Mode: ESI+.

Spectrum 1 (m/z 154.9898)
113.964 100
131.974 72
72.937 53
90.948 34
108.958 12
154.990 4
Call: Reads as inorganic or metal-containing ion. (p = 0.80). Retention 4.6 min.

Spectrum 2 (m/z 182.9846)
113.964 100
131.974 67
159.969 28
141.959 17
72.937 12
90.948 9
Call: Reads as inorganic or metal-containing ion. (p = 0.80). Retention 4.7 min.

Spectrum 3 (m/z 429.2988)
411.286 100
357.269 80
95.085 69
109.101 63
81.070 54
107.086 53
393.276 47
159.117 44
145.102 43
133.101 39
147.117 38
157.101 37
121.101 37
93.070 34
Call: Composition C27H41O4+; not identified further. (p = 1.00). Retention 4.7 min.

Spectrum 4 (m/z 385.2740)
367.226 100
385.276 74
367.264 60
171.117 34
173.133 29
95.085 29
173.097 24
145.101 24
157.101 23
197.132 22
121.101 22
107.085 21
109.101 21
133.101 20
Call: Losses from the precursor: H2O to 367.264. Fragments with one fitting formula: 173.133 C13H17+, 171.117 C13H15+, 157.101 C12H13+, 145.101 C11H13+, 121.101 C9H13+, 109.101 C8H13+, 107.085 C8H11+, 95.085 C7H11+. Retention 4.7 min.

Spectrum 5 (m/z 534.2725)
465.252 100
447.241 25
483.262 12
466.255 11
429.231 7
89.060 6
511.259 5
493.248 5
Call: Candidate ion formulas, none certain: C25H44NO9S+ (85% of fragment height). If right, neutral C25H43NO9S, [M+H]+. Under C25H44NO9S+: peaks explained: 465.252 C22H41O8S+, 447.241 C22H39O7S+, 429.231 C22H37O6S+, 89.060 C4H9O2+. Retention 4.7 min.

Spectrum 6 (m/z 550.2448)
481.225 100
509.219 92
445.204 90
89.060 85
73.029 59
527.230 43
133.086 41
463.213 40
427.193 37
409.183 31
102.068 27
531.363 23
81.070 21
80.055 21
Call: Candidate ion formulas, none certain: C28H40NO8S+ (84% of fragment height). Fragments with one fitting formula: 133.086 C6H13O3+, 89.060 C4H9O2+, 81.070 C6H9+, 73.029 C3H5O2+. Retention 4.7 min.

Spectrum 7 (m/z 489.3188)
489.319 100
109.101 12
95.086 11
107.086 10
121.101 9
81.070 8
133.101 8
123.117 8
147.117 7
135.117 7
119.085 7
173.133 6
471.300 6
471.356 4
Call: Likely formula C27H46O6 ([M+Na]+, ion C27H46NaO6+). (p = 0.75). Retention 4.8 min.

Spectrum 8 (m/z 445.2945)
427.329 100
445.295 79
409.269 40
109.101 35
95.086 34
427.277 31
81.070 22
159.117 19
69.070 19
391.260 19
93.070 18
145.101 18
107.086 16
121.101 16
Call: Composition C27H41O5+; not identified further. (p = 0.96). Retention 4.8 min.

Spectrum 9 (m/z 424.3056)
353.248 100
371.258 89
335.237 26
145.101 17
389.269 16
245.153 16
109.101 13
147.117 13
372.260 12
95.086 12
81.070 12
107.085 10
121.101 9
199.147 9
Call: [M+NH4]+ of C24H38O5; probably 3-Dehydrocholic acid, CC(CCC(=O)O)C1CCC2C3C(O)CC4CC(=O)CCC4(C)C3CC(O)C12C or a near isomer. Class: Steroids and steroid derivatives. (p = 0.85). Retention 4.8 min.
Ranked candidates for C24H38O5 [M+NH4]+: 3-Dehydrocholic acid, CC(CCC(=O)O)C1CCC2C3C(O)CC4CC(=O)CCC4(C)C3CC(O)C12C (38%); not listed (62%)

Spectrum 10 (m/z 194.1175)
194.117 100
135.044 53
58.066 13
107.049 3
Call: Main product ions: 135.044 C8H7O2+, 107.049 C7H7O+, 58.066 C3H8N+. [M]+ of C11H16NO2; best candidate, uncertain: (4-carboxyphenyl)methyl-trimethylazanium, C[N+](C)(C)Cc1ccc(C(=O)O)cc1. (p = 0.58). Retention 4.8 min.
Ranked candidates for C11H16NO2 [M]+: (4-carboxyphenyl)methyl-trimethylazanium, C[N+](C)(C)Cc1ccc(C(=O)O)cc1 (58%); (3-carboxyphenyl)methyl-trimethylazanium, C[N+](C)(C)Cc1cccc(C(=O)O)c1 (6%); not listed (36%)

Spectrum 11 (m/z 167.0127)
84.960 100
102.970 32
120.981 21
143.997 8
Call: Reads as inorganic or metal-containing ion. (p = 0.80). Retention 4.8 min.

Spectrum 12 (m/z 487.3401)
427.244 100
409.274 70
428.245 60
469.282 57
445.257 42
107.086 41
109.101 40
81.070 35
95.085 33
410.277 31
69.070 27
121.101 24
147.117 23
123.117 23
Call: Composition C30H47O5+; not identified further. A better scan would help confirm this. (p = 0.95). Retention 4.8 min.

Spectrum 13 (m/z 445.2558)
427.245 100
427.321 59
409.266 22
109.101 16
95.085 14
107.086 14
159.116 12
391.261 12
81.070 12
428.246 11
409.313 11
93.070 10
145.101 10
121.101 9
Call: Likely formula C24H38O6 ([M+Na]+, ion C24H38NaO6+). (p = 0.80). Retention 4.8 min.

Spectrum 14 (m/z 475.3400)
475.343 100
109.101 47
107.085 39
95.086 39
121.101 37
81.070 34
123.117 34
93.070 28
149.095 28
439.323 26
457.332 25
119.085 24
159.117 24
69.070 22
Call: Tentative composition C29H47O5+. A better scan would help confirm this. (p = 0.70). Retention 4.9 min.
Ranked candidates for C29H46O5 [M+H]+: 16-Desacetylfusidic acid, CC(C)=CCCC(C(=O)O)=C1C(O)CC2(C)C1CC(O)C1C3(C)CCC(O)C(C)C3CCC12C (10%); not listed (90%)

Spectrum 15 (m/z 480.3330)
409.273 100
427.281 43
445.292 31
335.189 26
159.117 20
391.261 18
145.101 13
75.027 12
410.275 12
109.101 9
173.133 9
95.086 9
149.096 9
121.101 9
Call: Tentative composition C27H46NO6+. A better scan would help confirm this. Retention 4.9 min.

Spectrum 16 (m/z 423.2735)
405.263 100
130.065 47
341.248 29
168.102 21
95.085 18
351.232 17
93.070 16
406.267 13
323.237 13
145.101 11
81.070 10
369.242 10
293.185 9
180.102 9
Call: Likely formula C24H38O6 ([M+H]+, ion C24H39O6+). A better scan would help confirm this. (p = 0.89). Retention 4.9 min.

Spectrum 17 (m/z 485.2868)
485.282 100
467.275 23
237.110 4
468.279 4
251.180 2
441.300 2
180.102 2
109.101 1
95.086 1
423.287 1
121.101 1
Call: Candidate ion formulas, none certain: C27H42NaO6+ (81% of fragment height). If right, neutral C27H42O6, [M+Na]+. Losses from the precursor: H2O to 467.275. Retention 4.9 min.

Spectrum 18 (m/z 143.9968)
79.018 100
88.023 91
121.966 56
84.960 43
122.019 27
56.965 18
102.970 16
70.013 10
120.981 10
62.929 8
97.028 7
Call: Fragments with one fitting formula: 97.028 C5H5O2+, 79.018 C5H3O+. Retention 4.9 min.

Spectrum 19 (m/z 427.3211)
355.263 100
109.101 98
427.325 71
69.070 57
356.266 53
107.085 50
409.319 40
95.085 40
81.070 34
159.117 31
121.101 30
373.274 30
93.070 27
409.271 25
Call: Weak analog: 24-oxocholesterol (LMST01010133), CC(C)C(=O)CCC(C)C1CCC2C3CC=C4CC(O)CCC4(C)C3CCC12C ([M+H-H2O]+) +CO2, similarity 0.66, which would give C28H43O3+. Candidate ion formulas, none certain: C28H43O3+ (84% of fragment height). Fragments with one fitting formula: 159.117 C12H15+, 121.101 C9H13+, 109.101 C8H13+, 107.085 C8H11+, 95.085 C7H11+, 93.070 C7H9+, 81.070 C6H9+, 69.070 C5H9+. Retention 5.0 min.

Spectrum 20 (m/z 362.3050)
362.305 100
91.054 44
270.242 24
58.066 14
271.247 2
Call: Fragments: 270.242 C16H32NO2+, 91.054 C7H7+, 58.066 C3H8N+. [M]+ of C23H40NO2; probably C[N+](C)(CCCCCCCCCCCCCC(=O)O)Cc1ccccc1 or a near isomer. Class: Benzene and substituted derivatives. (p = 0.77). Retention 5.0 min.
Ranked candidates for C23H40NO2 [M]+: C[N+](C)(CCCCCCCCCCCCCC(=O)O)Cc1ccccc1 (77%); not listed (23%)

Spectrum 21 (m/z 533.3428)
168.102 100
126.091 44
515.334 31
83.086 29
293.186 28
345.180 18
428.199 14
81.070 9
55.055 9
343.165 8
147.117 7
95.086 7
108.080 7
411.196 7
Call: Tentative composition C29H50NaO7+. A better scan would help confirm this. Retention 5.0 min.

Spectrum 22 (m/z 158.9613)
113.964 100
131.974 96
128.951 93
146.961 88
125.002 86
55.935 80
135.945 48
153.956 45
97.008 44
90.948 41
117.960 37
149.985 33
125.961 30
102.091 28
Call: Reads as inorganic or metal-containing ion. (p = 0.80). Retention 5.0 min.

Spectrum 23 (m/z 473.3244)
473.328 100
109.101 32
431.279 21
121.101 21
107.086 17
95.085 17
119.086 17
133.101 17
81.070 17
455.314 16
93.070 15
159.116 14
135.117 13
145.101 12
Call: Tentative composition C29H45O5+. A better scan would help confirm this. (p = 0.89). Retention 5.0 min.

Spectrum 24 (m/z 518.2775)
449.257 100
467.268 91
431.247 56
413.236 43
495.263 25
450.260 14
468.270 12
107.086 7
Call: Candidate ion formulas, none certain: C25H44NO8S+ (82% of fragment height). If right, neutral C25H43NO8S, [M+H]+. Under C25H44NO8S+: peaks explained: 449.257 C22H41O7S+, 431.247 C22H39O6S+, 413.236 C22H37O5S+. Retention 5.0 min.

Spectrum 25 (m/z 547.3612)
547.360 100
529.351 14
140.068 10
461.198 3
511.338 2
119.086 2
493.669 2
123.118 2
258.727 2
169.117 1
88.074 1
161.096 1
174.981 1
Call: Tentative composition C30H52NaO7+. A better scan would help confirm this. Retention 5.0 min.

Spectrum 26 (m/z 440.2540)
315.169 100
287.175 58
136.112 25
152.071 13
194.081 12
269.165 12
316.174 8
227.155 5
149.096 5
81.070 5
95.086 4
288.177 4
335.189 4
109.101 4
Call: Tentative composition C25H34N3O4+. This spectrum alone may not be enough to confirm it. (p = 0.57). Retention 5.0 min.

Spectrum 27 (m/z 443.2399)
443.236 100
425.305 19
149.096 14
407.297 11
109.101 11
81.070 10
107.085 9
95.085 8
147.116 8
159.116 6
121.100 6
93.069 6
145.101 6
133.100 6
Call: Fragments with one fitting formula: 149.096 C10H13O+, 147.116 C11H15+, 145.101 C11H13+, 109.101 C8H13+, 107.085 C8H11+, 95.085 C7H11+, 93.069 C7H9+, 81.070 C6H9+. Retention 5.0 min.

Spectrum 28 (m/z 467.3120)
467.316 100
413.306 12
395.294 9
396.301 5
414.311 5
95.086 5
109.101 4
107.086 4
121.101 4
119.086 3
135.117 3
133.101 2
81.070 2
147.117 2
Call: Fragments with one fitting formula: 135.117 C10H15+, 133.101 C10H13+, 121.101 C9H13+, 119.086 C9H11+, 109.101 C8H13+, 107.086 C8H11+, 95.086 C7H11+, 81.070 C6H9+. Retention 5.1 min.

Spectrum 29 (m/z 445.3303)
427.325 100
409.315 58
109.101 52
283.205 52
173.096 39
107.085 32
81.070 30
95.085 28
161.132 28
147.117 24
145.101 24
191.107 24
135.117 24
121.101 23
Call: Peaks explained: 283.205 C20H27O+, 173.096 C12H13O+, 109.101 C8H13+, 107.085 C8H11+, 95.085 C7H11+, 81.070 C6H9+. Composition C28H45O4+; not identified further. Class: Steroids and steroid derivatives. (p = 0.99). Retention 5.1 min.

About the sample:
Organism or sample type: Rattus norvegicus
Acquired on: maXis
Preparation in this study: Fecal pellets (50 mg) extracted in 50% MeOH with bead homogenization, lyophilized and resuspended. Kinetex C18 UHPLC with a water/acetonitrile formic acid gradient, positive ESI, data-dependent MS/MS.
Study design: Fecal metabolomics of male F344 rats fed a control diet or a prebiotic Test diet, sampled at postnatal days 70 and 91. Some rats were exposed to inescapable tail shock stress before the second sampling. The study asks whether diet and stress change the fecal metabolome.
Method: C18 reverse-phase LC-MS/MS, positive polarity
Material: feces
Title: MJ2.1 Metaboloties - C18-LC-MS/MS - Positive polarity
